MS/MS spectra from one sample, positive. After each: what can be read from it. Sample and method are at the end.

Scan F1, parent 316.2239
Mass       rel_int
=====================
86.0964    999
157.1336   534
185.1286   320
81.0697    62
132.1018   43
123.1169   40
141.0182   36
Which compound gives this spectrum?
C15H30N3O4+; most likely C15H29N3O4 as [M+H]+. No structure assigned. (p = 0.80). RT 4.2 min.
Peak assignments: 185.1286 C9H17N2O2+; 157.1336 C8H17N2O+; 132.1018 C6H14NO2+; 86.0964 C5H12N+; 81.0697 C6H9+

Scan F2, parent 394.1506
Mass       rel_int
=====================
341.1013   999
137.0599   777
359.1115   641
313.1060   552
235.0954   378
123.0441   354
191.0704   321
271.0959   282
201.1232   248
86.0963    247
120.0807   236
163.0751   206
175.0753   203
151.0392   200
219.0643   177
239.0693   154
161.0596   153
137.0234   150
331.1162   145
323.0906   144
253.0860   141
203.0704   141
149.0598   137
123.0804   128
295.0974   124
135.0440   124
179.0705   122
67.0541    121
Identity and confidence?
Ion formula probably C19H24NO8+. (p = 0.84). RT 4.4 min.
Peak assignments: 359.1115 C19H19O7+ loss of H2O + NH3; 341.1013 C19H17O6+ loss of 2 H2O + NH3; 323.0906 C19H15O5+ loss of H9NO3; 313.1060 C18H17O5+ loss of CH7NO3; 295.0974 C18H15O4+ loss of CH9NO4; 271.0959 C16H15O4+; 253.0860 C16H13O3+; 219.0643 C12H11O4+; 203.0704 C12H11O3+; 191.0704 C11H11O3+; 179.0705 C10H11O3+; 175.0753 C11H11O2+; 163.0751 C10H11O2+; 161.0596 C10H9O2+; 151.0392 C8H7O3+; 149.0598 C9H9O2+; 137.0599 C8H9O2+; 137.0234 C7H5O3+; 135.0440 C8H7O2+; 123.0804 C8H11O+; 123.0441 C7H7O2+; 67.0541 C5H7+

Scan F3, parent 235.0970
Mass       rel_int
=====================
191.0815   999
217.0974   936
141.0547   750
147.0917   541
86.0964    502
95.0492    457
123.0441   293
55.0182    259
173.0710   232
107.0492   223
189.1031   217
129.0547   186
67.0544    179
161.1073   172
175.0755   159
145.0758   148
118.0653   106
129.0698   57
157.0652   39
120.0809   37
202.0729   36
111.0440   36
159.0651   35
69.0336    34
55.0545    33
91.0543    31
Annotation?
Mass differences fit C2H4O2 to 175.0755. Low-mass fragments fit 161.1073 C10H13N2+, 145.0758 C9H9N2+, 141.0547 C7H9O3+, 129.0698 C10H9+, 129.0547 C6H9O3+, 123.0441 C7H7O2+, 118.0653 C8H8N+, 107.0492 C7H7O+, 95.0492 C6H7O+, 86.0964 C5H12N+, 67.0544 C5H7+, 55.0182 C3H3O+. Possible markers: 86.0964 (leucine or isoleucine immonium). RT 4.4 min.

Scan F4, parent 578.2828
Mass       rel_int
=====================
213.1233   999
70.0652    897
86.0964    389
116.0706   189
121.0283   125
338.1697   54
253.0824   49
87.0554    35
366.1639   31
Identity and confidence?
Ion formula probably C27H40N5O9+. (p = 0.66). RT 4.4 min.
Peak assignments: 253.0824 C11H13N2O5+; 213.1233 C10H17N2O3+; 121.0283 C7H5O2+; 116.0706 C5H10NO2+; 86.0964 C5H12N+; 70.0652 C4H8N+

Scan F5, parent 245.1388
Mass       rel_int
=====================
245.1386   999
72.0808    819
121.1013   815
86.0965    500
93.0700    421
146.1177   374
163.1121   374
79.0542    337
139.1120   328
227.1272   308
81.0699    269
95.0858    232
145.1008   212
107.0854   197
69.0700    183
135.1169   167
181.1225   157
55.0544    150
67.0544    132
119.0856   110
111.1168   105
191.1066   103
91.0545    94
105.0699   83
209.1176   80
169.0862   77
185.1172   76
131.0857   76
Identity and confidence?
Mass differences fit H2O to 227.1272, 3 H2O to 191.1066, CH2O2 + H2O to 181.1225. Low-mass fragments fit 169.0862 C9H13O3+, 139.1120 C9H15O+, 135.1169 C10H15+, 121.1013 C9H13+, 111.1168 C8H15+, 107.0854 C8H11+, 95.0858 C7H11+, 93.0700 C7H9+, 86.0965 C5H12N+, 81.0699 C6H9+, 79.0542 C6H7+, 72.0808 C4H10N+, 69.0700 C5H9+, 67.0544 C5H7+, 55.0544 C4H7+. Possible markers: 86.0965 (leucine or isoleucine immonium). RT 4.2 min.

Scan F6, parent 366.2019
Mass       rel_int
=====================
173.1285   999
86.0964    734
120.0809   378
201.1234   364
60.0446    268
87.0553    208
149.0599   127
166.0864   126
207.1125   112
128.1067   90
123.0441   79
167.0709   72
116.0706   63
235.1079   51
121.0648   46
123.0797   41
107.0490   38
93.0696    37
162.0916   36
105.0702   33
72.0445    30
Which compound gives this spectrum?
[M+H]+ of C18H27N3O5; a weak lead is Ser-Leu-Phe, CC(C)CC(NC(=O)C(N)CO)C(=O)NC(Cc1ccccc1)C(=O)O or something close to it. Class: Polypeptides. (p = 0.53). RT 4.3 min.
Peak assignments: 235.1079 C12H15N2O3+; 207.1125 C11H15N2O2+; 201.1234 C9H17N2O3+; 173.1285 C8H17N2O2+; 167.0709 C9H11O3+; 166.0864 C9H12NO2+; 149.0599 C9H9O2+; 128.1067 C7H14NO+; 123.0797 C8H11O+; 123.0441 C7H7O2+; 121.0648 C8H9O+; 120.0809 C8H10N+; 116.0706 C5H10NO2+; 87.0553 C3H7N2O+; 86.0964 C5H12N+; 60.0446 C2H6NO+
Structure candidates for C18H27N3O5 [M+H]+, most likely first: 0.26 Ser-Leu-Phe, CC(C)CC(NC(=O)C(N)CO)C(=O)NC(Cc1ccccc1)C(=O)O; 0.07 Ser-Ile-Phe, CCC(C)C(NC(=O)C(N)CO)C(=O)NC(Cc1ccccc1)C(=O)O; 0.67 none of these

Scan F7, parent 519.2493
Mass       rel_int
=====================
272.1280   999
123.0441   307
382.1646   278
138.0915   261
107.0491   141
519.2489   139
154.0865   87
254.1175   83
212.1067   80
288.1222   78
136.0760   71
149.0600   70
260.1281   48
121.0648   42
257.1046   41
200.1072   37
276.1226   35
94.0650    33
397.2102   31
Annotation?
Ion formula probably C30H35N2O6+. (p = 0.66). RT 4.4 min.
Peak assignments: 519.2489 C30H35N2O6+ precursor; 382.1646 C22H24NO5+; 288.1222 C16H18NO4+; 272.1280 C16H18NO3+; 260.1281 C15H18NO3+; 254.1175 C16H16NO2+; 212.1067 C14H14NO+; 154.0865 C8H12NO2+; 149.0600 C9H9O2+; 138.0915 C8H12NO+; 136.0760 C8H10NO+; 123.0441 C7H7O2+; 121.0648 C8H9O+; 107.0491 C7H7O+

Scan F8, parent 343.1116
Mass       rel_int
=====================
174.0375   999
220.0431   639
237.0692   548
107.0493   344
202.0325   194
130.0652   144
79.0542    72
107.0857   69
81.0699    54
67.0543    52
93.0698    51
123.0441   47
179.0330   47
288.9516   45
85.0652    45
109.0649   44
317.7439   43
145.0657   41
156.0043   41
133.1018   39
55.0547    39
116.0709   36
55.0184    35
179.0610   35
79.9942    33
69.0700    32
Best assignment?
Ion formula probably C18H19N2O3S+. (p = 0.55). RT 4.5 min.
Peak assignments: 237.0692 C11H13N2O2S+; 220.0431 C11H10NO2S+; 202.0325 C11H8NOS+; 174.0375 C10H8NS+; 145.0657 C10H9O+; 130.0652 C9H8N+; 123.0441 C7H7O2+; 109.0649 C7H9O+; 107.0857 C8H11+; 107.0493 C7H7O+; 93.0698 C7H9+; 85.0652 C5H9O+; 81.0699 C6H9+; 79.0542 C6H7+; 67.0543 C5H7+

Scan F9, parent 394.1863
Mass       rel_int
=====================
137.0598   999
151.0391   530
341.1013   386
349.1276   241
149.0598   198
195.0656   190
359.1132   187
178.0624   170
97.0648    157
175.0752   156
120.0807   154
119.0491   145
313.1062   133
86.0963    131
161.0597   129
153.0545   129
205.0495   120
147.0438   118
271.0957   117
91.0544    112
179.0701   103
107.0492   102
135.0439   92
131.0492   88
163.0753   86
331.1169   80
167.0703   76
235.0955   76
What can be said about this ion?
C20H28NO7+; most likely C20H24O7 as [M+NH4]+. No structure assigned. (p = 0.90). RT 4.3 min.
Peak assignments: 349.1276 C18H21O7+ loss of C2H7N; 331.1169 C18H19O6+ loss of C2H9NO; 313.1062 C18H17O5+ loss of C2H11NO2; 235.0955 C13H15O4+; 205.0495 C11H9O4+; 195.0656 C10H11O4+; 179.0701 C10H11O3+; 178.0624 C10H10O3+•; 175.0752 C11H11O2+; 167.0703 C9H11O3+; 163.0753 C10H11O2+; 161.0597 C10H9O2+; 153.0545 C8H9O3+; 151.0391 C8H7O3+; 149.0598 C9H9O2+; 147.0438 C9H7O2+; 137.0598 C8H9O2+; 135.0439 C8H7O2+; 131.0492 C9H7O+; 119.0491 C8H7O+; 107.0492 C7H7O+; 97.0648 C6H9O+; 91.0544 C7H7+
Structure candidates for C20H24O7 [M+NH4]+, most likely first: 0.11 COc1cc(C(=O)C(CO)Oc2ccc(CCCO)cc2OC)ccc1O (in silico); 0.04 CCOC(c1ccc(O)c(OC)c1)C(CO)Oc1ccc(C=O)cc1OC (in silico); 0.85 none of these

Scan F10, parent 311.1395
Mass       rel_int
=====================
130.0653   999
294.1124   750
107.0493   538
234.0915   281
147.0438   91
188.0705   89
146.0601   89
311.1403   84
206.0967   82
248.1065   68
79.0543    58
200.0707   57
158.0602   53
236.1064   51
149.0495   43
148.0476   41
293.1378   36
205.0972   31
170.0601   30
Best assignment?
[M+H]+ of C18H18N2O3; a weak lead is O=C(O)C(Cc1c[nH]c2ccccc12)NCc1ccc(O)cc1 or something close to it. (p = 0.52). RT 4.5 min.
Peak assignments: 311.1403 C18H19N2O3+ precursor; 294.1124 C18H16NO3+ loss of NH3; 248.1065 C17H14NO+ loss of CH5NO2; 236.1064 C16H14NO+ loss of C2H5NO2; 234.0915 C16H12NO+ loss of C2H7NO2; 206.0967 C15H12N+; 200.0707 C12H10NO2+; 188.0705 C11H10NO2+; 158.0602 C10H8NO+; 147.0438 C9H7O2+; 146.0601 C9H8NO+; 130.0653 C9H8N+; 107.0493 C7H7O+; 79.0543 C6H7+
Structure candidates for C18H18N2O3 [M+H]+, most likely first: 0.31 O=C(O)C(Cc1c[nH]c2ccccc12)NCc1ccc(O)cc1; 0.69 none of these

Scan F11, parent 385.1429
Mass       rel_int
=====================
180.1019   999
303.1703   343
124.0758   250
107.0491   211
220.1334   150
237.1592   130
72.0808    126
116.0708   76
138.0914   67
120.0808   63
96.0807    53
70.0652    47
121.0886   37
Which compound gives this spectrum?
Formula candidates: C17H25N2O6S+, score 0.61. The first would be C17H24N2O6S as [M+H]+. Assuming C17H25N2O6S+: main product ions: 303.1703 C17H23N2O3+, 237.1592 C13H21N2O2+, 220.1334 C13H18NO2+, 180.1019 C10H14NO2+, 138.0914 C8H12NO+, 124.0758 C7H10NO+, 120.0808 C8H10N+, 116.0708 C5H10NO2+, 107.0491 C7H7O+, 96.0807 C6H10N+, 72.0808 C4H10N+, 70.0652 C4H8N+. RT 4.5 min.

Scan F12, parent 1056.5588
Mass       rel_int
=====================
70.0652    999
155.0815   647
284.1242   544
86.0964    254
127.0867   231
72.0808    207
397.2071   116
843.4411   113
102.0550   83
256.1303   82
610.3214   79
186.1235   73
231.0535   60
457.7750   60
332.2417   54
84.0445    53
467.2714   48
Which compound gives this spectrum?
Ion formula probably C46H78N11O17+. (p = 0.60). RT 4.5 min.
Peak assignments: 284.1242 C12H18N3O5+; 256.1303 C12H14N7+; 186.1235 C8H16N3O2+; 155.0815 C7H11N2O2+; 127.0867 C6H11N2O+; 102.0550 C4H8NO2+; 86.0964 C5H12N+; 84.0445 C4H6NO+; 72.0808 C4H10N+; 70.0652 C4H8N+

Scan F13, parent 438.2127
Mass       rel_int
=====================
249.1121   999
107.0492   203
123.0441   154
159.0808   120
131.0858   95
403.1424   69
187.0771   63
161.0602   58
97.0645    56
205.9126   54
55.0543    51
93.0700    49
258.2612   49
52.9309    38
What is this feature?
Formula candidates: C22H32NO8+, score 0.77. The first would be C22H28O8 as [M+NH4]+. Assuming C22H32NO8+: main product ions: 249.1121 C14H17O4+, 161.0602 C10H9O2+, 159.0808 C11H11O+, 131.0858 C10H11+, 123.0441 C7H7O2+, 107.0492 C7H7O+, 97.0645 C6H9O+, 93.0700 C7H9+, 55.0543 C4H7+. RT 4.4 min.

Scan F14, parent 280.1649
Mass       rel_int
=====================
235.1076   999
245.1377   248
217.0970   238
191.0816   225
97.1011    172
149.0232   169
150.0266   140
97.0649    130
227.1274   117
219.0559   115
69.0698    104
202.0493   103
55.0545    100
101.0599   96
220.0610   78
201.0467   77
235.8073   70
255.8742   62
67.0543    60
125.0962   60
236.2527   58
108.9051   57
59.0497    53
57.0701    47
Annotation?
Ion formula probably C14H22N3O3+. This scan alone may not settle the call. (p = 0.81). RT 4.4 min.
Peak assignments: 235.1076 C12H15N2O3+ loss of C2H7N; 227.1274 C10H17N3O3+•; 217.0970 C12H13N2O2+ loss of C2H9NO; 191.0816 C10H11N2O2+ loss of C4H11NO; 149.0232 C8H5O3+; 125.0962 C8H13O+; 101.0599 C5H9O2+; 97.1011 C7H13+; 97.0649 C6H9O+; 69.0698 C5H9+; 67.0543 C5H7+; 59.0497 C3H7O+; 57.0701 C4H9+; 55.0545 C4H7+

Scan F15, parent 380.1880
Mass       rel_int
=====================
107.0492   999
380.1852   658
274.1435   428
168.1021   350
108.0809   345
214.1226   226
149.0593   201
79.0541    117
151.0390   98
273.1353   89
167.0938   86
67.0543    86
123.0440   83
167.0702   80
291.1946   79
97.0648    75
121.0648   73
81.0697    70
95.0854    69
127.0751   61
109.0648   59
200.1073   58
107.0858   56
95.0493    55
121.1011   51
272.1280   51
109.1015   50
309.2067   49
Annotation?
Low-mass fragments fit 168.1021 C9H14NO2+, 127.0751 C7H11O2+, 123.0440 C7H7O2+, 121.1011 C9H13+, 121.0648 C8H9O+, 109.1015 C8H13+, 109.0648 C7H9O+, 108.0809 C7H10N+, 107.0858 C8H11+, 107.0492 C7H7O+, 97.0648 C6H9O+, 95.0854 C7H11+, 95.0493 C6H7O+, 81.0697 C6H9+, 79.0541 C6H7+, 67.0543 C5H7+. Formula candidates: C20H30NO4S+, score 0.32. RT 4.5 min.

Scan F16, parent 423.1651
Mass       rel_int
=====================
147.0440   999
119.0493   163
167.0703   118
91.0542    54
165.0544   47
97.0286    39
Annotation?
C21H27O9+; most likely C21H26O9 as [M+H]+. No structure assigned. Class: Cinnamic acids and derivatives. (p = 0.79). RT 4.3 min.
Peak assignments: 167.0703 C9H11O3+; 165.0544 C9H9O3+; 147.0440 C9H7O2+; 119.0493 C8H7O+; 91.0542 C7H7+
Structure candidates for C21H26O9 [M+H]+, most likely first: 0.05 O=C(C=Cc1ccc(O)cc1)OC1C(CO)OC(OC2CC=CCC2O)C(O)C1O (in silico); 0.04 O=C(C=Cc1ccc(O)cc1)OC1C(OC2CC=CCC2O)OC(CO)C(O)C1O; 0.03 O=C(C=Cc1ccc(O)cc1)OC1C(O)C(CO)OC(OC2CC=CCC2O)C1O (in silico); 0.88 none of these

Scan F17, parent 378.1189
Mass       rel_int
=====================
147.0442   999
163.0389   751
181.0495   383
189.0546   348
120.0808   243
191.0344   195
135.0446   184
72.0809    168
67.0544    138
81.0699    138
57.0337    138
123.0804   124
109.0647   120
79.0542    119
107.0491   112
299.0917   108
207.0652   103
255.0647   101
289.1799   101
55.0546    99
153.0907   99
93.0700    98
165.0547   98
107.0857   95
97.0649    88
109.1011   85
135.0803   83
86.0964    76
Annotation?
Ion formula probably C18H20NO8+. (p = 0.89). RT 4.5 min.
Peak assignments: 299.0917 C17H15O5+ loss of CH5NO3; 255.0647 C15H11O4+; 207.0652 C11H11O4+; 191.0344 C10H7O4+; 189.0546 C11H9O3+; 181.0495 C9H9O4+; 165.0547 C9H9O3+; 163.0389 C9H7O3+; 153.0907 C9H13O2+; 147.0442 C9H7O2+; 135.0803 C9H11O+; 135.0446 C8H7O2+; 123.0804 C8H11O+; 109.1011 C8H13+; 109.0647 C7H9O+; 107.0857 C8H11+; 107.0491 C7H7O+; 97.0649 C6H9O+; 93.0700 C7H9+; 81.0699 C6H9+; 79.0542 C6H7+; 67.0544 C5H7+; 57.0337 C3H5O+; 55.0546 C4H7+

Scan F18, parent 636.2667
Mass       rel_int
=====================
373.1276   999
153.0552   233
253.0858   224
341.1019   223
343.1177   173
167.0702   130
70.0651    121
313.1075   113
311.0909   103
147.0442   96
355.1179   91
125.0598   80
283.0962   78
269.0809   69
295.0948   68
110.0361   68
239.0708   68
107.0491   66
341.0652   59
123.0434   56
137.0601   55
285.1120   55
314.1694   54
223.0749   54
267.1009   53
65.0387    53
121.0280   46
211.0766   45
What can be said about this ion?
Formula candidates: C31H42NO13+, score 0.58. Assuming C31H42NO13+: main product ions: 373.1276 C20H21O7+, 355.1179 C20H19O6+, 343.1177 C19H19O6+, 341.1019 C19H17O6+, 341.0652 C18H13O7+, 313.1075 C18H17O5+, 311.0909 C18H15O5+, 285.1120 C17H17O4+, 283.0962 C17H15O4+, 269.0809 C16H13O4+, 267.1009 C17H15O3+, 253.0858 C16H13O3+, 239.0708 C15H11O3+, 223.0749 C15H11O2+, 167.0702 C9H11O3+, 153.0552 C8H9O3+, 147.0442 C9H7O2+, 137.0601 C8H9O2+, 125.0598 C7H9O2+, 123.0434 C7H7O2+, 121.0280 C7H5O2+, 107.0491 C7H7O+, 65.0387 C5H5+. RT 4.3 min.

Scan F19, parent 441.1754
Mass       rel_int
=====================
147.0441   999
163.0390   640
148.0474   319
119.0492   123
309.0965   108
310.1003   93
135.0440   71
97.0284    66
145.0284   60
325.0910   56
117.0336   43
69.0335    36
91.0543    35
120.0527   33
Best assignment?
[M+H]+ of C21H28O10; a weak lead is O=C(C=Cc1ccc(O)c(O)c1)OCC1OC(OC2CCCCC2O)C(O)C(O)C1O or something close to it. (p = 0.63). RT 4.4 min.
Peak assignments: 325.0910 C15H17O8+; 309.0965 C15H17O7+; 163.0390 C9H7O3+; 147.0441 C9H7O2+; 145.0284 C9H5O2+; 135.0440 C8H7O2+; 119.0492 C8H7O+; 117.0336 C8H5O+; 97.0284 C5H5O2+
Structure candidates for C21H28O10 [M+H]+, most likely first: 0.06 Grandidentoside, O=C(C=Cc1ccc(O)c(O)c1)OC1C(OC2CCCCC2O)OC(CO)C(O)C1O; 0.04 O=C(C=Cc1ccc(O)c(O)c1)OCC1OC(OC2CCCCC2O)C(O)C(O)C1O; 0.04 O=C(C=Cc1ccc(O)c(O)c1)OC1C(O)C(CO)OC(OC2CCCCC2O)C1O; 0.86 none of these

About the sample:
Source: Mus musculus
MS platform: Q Exactive
Dataset: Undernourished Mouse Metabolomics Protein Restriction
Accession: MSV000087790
